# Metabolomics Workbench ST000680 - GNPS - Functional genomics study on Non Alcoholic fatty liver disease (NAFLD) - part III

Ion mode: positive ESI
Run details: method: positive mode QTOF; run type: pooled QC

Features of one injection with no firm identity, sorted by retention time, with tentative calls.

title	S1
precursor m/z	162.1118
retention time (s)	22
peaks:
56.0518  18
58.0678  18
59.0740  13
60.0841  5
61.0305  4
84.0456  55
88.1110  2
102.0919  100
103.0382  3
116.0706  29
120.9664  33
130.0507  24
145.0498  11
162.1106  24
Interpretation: Ion formula C7H16NO3+; adduct and structure open.

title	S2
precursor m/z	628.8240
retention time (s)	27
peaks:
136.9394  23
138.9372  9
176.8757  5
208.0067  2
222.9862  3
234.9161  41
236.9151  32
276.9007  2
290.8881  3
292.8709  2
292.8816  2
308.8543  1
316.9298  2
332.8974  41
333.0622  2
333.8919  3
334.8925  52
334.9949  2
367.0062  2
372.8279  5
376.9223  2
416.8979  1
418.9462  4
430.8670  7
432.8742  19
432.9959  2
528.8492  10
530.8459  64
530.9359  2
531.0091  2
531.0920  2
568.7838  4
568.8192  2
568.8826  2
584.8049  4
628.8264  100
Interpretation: Likely inorganic or metal-containing ion. Confidence 0.80.

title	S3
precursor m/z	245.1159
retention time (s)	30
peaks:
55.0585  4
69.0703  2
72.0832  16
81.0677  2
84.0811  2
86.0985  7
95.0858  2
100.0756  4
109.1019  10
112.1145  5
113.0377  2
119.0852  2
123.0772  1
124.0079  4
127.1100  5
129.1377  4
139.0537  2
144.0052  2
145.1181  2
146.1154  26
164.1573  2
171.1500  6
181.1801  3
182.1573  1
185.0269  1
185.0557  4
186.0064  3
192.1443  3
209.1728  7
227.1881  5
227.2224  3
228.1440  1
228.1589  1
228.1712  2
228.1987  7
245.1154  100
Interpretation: Low-mass fragments fit 129.1377 C7H17N2+, 119.0852 C9H11+, 109.1019 C8H13+, 95.0858 C7H11+, 84.0811 C5H10N+, 69.0703 C5H9+. No confident formula. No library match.

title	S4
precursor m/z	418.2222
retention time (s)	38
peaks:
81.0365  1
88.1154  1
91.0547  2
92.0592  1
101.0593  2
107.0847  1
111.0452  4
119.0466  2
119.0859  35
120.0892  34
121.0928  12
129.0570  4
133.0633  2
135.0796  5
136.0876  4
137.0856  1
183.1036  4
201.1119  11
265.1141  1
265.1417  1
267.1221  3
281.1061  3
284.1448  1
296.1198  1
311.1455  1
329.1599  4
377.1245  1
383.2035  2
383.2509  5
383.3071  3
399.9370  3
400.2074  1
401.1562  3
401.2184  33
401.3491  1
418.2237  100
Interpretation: Low-mass fragments fit 119.0859 C9H11+, 91.0547 C7H7+. No confident formula. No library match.

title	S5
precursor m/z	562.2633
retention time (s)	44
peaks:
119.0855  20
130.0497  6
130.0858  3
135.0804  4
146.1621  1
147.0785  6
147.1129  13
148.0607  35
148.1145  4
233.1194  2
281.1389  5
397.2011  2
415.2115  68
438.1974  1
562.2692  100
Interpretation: Low-mass fragments fit 130.0497 C5H8NO3+, 119.0855 C9H11+. No confident formula. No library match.

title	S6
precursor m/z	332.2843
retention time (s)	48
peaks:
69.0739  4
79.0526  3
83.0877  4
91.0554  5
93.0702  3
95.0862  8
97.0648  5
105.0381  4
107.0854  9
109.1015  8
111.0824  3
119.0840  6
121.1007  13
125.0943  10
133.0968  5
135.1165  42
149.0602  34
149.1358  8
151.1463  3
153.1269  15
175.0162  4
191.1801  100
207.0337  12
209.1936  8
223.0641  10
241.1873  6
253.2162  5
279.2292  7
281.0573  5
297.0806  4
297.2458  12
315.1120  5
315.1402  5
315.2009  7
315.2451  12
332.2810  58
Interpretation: Precursor loses H2O + NH3 to 297.2458. Low-mass fragments fit 121.1007 C9H13+, 109.1015 C8H13+, 107.0854 C8H11+, 95.0862 C7H11+, 91.0554 C7H7+. No confident formula. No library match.

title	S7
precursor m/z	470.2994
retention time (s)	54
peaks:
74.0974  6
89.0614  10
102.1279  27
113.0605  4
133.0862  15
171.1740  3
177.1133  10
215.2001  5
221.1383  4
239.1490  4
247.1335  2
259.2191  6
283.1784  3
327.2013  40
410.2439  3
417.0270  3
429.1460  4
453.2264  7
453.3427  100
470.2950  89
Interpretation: Low-mass fragments fit 102.1279 C6H16N+, 74.0974 C4H12N+. No confident formula. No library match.

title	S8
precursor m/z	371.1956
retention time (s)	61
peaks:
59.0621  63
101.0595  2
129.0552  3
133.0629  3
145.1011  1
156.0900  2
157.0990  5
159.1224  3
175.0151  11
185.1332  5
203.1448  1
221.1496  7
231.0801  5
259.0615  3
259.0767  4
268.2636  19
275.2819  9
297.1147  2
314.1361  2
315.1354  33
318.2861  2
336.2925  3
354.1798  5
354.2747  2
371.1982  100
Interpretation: Tentative composition C21H27N2O4+. Another ion of the same compound would help confirm this.

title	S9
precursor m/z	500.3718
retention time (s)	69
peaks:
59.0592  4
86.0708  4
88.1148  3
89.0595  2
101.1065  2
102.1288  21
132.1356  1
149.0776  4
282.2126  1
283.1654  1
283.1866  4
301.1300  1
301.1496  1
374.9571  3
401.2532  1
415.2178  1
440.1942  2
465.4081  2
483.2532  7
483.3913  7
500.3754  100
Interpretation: Low-mass fragments fit 102.1288 C6H16N+, 101.1065 C5H13N2+, 89.0595 C4H9O2+, 59.0592 C2H7N2+. No confident formula. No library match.

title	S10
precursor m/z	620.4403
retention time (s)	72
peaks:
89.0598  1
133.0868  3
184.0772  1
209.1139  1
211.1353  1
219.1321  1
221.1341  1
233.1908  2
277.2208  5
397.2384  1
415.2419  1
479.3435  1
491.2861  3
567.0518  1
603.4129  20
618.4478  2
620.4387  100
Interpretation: [M+NH4]+ of C32H58O10; best candidate, uncertain: Igepal CA, CC(C)(C)CC(C)(C)c1ccc(OCCOCCOCCOCCOCCOCCOCCOCCOCCO)cc1. Likely class: Benzene and substituted derivatives. Confidence 0.65.
Assigned peaks: 89.0598: C4H9O2+; 133.0868: C6H13O3+; 233.1908: C16H25O+; 491.2861: C24H43O10+ (C8H19N lost); 603.4129: C32H59O10+ (NH3 lost); 620.4387: C32H62NO10+ precursor
Chance of each structure for C32H58O10 [M+NH4]+: 65% Igepal CA, CC(C)(C)CC(C)(C)c1ccc(OCCOCCOCCOCCOCCOCCOCCOCCOCCO)cc1; 6% CCCCCCCCc1ccc(OCCOCCOCCOCCOCCOCCOCCOCCOCCO)cc1; 29% other

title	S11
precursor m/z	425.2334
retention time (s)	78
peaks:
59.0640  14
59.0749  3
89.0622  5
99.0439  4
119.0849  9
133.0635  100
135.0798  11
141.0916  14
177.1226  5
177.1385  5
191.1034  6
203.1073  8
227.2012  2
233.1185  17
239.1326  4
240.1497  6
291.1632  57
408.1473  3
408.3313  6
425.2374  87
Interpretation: Low-mass fragments fit 141.0916 C8H13O2+, 119.0849 C9H11+. No confident formula. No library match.

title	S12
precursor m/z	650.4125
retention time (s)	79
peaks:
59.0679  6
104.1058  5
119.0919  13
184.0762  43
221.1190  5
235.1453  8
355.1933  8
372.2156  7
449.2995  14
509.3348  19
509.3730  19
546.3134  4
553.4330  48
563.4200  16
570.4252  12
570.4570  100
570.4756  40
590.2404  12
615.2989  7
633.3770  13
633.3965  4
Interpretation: Precursor loses SO3 to 570.4570. Low-mass fragments fit 104.1058 C5H14NO+. No confident formula. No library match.

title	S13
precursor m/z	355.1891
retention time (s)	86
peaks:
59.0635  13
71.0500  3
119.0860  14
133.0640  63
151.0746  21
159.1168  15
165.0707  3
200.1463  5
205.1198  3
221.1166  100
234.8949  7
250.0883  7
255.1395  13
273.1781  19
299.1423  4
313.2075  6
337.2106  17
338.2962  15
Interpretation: Tentative composition C22H27O4+. This scan alone may not settle the call. Confidence 0.76.
Assigned peaks: 119.0860: C9H11+; 133.0640: C9H9O+; 151.0746: C9H11O2+; 159.1168: C12H15+ (C10H12O4 lost); 221.1166: C13H17O3+ (C9H10O lost); 255.1395: C17H19O2+ (C5H8O2 lost)

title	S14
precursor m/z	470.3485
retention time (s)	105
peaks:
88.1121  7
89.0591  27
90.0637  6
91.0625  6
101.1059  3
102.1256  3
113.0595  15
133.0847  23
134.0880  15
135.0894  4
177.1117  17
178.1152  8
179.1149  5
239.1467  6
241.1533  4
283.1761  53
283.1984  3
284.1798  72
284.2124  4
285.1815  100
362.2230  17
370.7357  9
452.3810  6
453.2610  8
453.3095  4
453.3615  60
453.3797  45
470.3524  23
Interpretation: Low-mass fragments fit 89.0591 C4H9O2+, 88.1121 C5H14N+. Often a marker: 89.0591 (polyethylene glycol unit); isomers are possible. No confident formula. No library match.

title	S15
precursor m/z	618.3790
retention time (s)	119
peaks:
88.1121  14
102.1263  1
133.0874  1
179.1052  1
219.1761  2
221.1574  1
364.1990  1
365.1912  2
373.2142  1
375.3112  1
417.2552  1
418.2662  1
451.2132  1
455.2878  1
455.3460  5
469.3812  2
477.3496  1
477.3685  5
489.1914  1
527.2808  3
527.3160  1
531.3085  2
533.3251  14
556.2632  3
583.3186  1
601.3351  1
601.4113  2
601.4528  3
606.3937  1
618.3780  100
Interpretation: Precursor loses C3H9NO2 to 527.3160. Low-mass fragments fit 88.1121 C5H14N+. No confident formula. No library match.
